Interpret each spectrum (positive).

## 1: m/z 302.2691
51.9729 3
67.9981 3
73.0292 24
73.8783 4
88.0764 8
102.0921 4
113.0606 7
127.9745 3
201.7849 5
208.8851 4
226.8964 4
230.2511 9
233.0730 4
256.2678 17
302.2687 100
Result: Tentative composition C17H36NO3+. Retention time: 257 s.

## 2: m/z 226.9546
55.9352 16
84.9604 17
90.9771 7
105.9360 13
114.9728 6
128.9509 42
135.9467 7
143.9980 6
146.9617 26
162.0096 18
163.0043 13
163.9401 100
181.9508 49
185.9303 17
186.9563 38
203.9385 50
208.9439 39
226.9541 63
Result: Reads as inorganic or metal-containing ion. Retention time: 161 s.

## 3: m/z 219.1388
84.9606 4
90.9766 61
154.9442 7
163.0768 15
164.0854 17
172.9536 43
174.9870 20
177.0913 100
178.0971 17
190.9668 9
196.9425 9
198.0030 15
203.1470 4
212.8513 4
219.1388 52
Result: Tentative composition C14H19O2+. This spectrum alone may not be enough to confirm it. Retention time: 151 s.

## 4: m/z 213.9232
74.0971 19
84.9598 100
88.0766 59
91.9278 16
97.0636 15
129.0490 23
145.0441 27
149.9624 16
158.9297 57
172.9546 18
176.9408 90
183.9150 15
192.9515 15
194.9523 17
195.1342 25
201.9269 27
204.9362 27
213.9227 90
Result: Reads as inorganic or metal-containing ion. Retention time: 157 s.

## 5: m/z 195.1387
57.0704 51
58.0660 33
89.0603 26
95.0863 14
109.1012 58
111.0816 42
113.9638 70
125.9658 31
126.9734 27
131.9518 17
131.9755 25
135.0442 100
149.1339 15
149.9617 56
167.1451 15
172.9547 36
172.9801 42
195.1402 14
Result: Ion C12H19O2+, likely [M+H]+ of C12H18O2; structure open. Retention time: 245 s.

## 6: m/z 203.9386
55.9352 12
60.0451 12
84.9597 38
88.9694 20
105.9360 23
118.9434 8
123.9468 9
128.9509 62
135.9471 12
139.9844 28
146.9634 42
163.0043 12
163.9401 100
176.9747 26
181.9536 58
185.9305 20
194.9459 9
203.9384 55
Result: Reads as inorganic or metal-containing ion. Retention time: 78 s.

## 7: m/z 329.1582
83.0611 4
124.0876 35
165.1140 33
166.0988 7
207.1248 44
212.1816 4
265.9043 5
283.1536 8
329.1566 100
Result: Mass differences fit CH2O2 to 283.1536. Formula: undetermined. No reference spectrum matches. Retention time: 225 s.

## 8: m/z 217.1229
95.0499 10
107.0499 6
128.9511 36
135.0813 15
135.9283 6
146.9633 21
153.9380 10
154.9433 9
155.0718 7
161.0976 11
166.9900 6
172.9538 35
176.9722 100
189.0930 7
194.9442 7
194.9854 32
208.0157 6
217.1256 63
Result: Formula: undetermined. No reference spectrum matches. Retention time: 283 s.

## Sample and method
Sample origin: Homo sapiens
Mass spectrometer: Q Exactive
Preparation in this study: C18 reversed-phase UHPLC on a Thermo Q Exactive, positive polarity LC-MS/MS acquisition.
Material: blood plasma
Method: C18 RP-UHPLC, positive mode, Q Exactive
Title: ONR HumanStudy
